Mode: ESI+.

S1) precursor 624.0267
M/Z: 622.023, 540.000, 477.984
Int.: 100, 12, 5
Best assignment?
Reads as inorganic or metal-containing ion. A better scan would help confirm this. Estimated probability 0.62. Retention time: 2.7 min.

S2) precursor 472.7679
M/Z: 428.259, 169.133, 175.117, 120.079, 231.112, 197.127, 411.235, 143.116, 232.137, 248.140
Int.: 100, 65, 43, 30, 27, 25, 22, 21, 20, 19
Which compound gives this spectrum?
Not annotated. Retention time: 2.6 min.

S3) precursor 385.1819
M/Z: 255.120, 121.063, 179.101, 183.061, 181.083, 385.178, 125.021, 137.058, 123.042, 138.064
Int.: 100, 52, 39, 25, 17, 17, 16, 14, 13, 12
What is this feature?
Tentatively Artesunate, CC1CCC2C(C)C(OC(=O)CCC(=O)O)OC3OC4(C)CCC1C32OO4 or a related isomer (C19H28O8, [M+H]+). Some main peaks are unassigned, so the spectrum may be mixed. Retention time: 3.5 min.

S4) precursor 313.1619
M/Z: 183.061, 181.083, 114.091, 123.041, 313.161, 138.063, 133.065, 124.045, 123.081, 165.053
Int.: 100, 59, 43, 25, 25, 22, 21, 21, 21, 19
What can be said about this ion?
Small ions: 123.081 C8H11O+. Retention time: 2.8 min.

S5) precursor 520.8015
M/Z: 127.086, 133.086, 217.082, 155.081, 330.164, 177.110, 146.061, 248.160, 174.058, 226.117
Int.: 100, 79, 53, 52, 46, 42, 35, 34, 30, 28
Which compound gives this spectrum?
No confident match or formula. Retention time: 2.6 min.

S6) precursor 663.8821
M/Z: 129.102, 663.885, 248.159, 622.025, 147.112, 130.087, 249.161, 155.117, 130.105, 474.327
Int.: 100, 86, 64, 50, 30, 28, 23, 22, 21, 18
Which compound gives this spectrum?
Small ions: 130.087 C6H12NO2+. Retention time: 2.5 min.

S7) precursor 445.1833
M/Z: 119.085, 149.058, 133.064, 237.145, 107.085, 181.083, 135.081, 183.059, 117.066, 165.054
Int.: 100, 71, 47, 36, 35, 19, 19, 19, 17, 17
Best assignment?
Ion formula probably C24H29O8+. A better scan would help confirm this. Estimated probability 0.72. Retention time: 3.6 min.
Fragment ions: 107.085 C8H11+; 119.085 C9H11+; 133.064 C9H9O+; 135.081 C9H11O+; 149.058 C9H9O2+; 165.054 C9H9O3+

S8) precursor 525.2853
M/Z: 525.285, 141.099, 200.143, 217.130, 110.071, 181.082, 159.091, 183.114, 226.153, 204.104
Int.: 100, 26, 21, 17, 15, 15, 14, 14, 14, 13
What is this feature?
Ion formula probably C22H46NaO12+. Another ion of the same compound would help confirm this. Retention time: 2.6 min.

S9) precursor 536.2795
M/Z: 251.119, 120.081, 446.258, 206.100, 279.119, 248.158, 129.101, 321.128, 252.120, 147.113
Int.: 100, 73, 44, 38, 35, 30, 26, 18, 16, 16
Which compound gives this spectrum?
Small ions: 120.081 C8H10N+. Retention time: 2.8 min.

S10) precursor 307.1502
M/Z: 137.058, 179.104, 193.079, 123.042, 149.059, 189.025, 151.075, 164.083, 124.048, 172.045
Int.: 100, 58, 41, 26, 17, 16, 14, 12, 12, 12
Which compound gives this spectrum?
Ion formula probably C15H24NaO5+. A better scan would help confirm this. Estimated probability 0.68. Retention time: 3.6 min.
Fragment ions: 123.042 C5H8NaO2+ (C10H16O3 lost); 149.059 C9H9O2+ (C6H15NaO3 lost); 151.075 C9H11O2+ (C6H13NaO3 lost)

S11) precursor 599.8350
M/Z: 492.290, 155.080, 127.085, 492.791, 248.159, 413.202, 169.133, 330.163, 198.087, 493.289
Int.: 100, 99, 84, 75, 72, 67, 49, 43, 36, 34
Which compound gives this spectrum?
No annotation. Retention time: 2.6 min.

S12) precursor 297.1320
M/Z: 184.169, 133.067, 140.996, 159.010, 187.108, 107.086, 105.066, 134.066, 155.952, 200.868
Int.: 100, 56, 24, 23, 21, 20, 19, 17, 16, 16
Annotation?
Small ions: 107.086 C8H11+. Retention time: 3.8 min.

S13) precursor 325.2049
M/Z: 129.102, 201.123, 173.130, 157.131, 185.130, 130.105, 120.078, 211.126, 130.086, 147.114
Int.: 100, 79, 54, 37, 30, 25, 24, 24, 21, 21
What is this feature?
Unknown. Retention time: 2.5 min.

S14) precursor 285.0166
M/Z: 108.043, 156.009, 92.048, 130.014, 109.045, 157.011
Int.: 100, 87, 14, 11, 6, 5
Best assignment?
Ion C10H10ClN4O2S+, likely [M+H]+ of C10H9ClN4O2S; structure open. Class: Benzene and substituted derivatives. Estimated probability 1.00. Retention time: 2.7 min.
Chance of each structure for C10H9ClN4O2S [M+H]+: Sulfachloropyridazine, Nc1ccc(S(=O)(=O)Nc2ccc(Cl)nn2)cc1 0.30; Sulfaclozine, Nc1ccc(S(=O)(=O)Nc2cncc(Cl)n2)cc1 0.05; not listed 0.65

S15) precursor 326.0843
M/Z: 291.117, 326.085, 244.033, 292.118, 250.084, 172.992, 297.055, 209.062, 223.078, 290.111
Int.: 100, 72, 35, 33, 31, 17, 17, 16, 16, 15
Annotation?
Tentatively Midazolam, Cc1ncc2n1-c1ccc(Cl)cc1C(c1ccccc1F)=NC2 (C18H13ClFN3, [M+H]+). Class: Benzodiazepines. Estimated probability 0.56. Retention time: 3.1 min.
Chance of each structure for C18H13ClFN3 [M+H]+: Midazolam, Cc1ncc2n1-c1ccc(Cl)cc1C(c1ccccc1F)=NC2 0.56; not listed 0.44
Fragment ions: 244.033 C14H8ClFN+ (C4H6N2 lost); 297.055 C17H11ClFN2+ (CH3N lost); 326.085 C18H14ClFN3+ precursor

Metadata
Organism: Homo sapiens
Instrument: maXis
Material: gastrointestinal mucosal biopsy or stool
Method: organic extract, maXis
Study: Human dataset
Tags: Human, Gastrointestinal tract
